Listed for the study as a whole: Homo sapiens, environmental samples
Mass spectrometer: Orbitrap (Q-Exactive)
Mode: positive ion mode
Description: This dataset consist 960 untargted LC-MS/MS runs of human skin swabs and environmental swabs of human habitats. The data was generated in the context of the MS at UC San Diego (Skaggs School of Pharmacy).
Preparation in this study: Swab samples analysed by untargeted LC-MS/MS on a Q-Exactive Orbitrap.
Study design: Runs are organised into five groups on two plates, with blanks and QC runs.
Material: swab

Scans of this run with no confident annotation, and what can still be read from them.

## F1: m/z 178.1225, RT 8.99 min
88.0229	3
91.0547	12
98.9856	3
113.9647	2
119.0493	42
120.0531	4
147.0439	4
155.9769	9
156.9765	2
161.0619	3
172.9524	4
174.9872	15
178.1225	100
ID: Best ion formula, uncertain: C11H16NO+. Confidence 0.87.
Peak assignments: 91.0547: C7H7+; 119.0493: C8H7O+; 178.1225: precursor

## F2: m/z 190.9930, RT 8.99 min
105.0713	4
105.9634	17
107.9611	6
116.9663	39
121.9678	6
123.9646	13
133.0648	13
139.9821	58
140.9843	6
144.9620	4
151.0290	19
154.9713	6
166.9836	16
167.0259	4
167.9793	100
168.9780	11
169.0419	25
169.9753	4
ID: Reads as inorganic or metal-containing ion. Confidence 0.80.

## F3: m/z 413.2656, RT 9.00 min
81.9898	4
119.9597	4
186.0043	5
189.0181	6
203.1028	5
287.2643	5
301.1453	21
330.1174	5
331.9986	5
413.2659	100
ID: Best ion formula, uncertain: C24H38NaO4+.
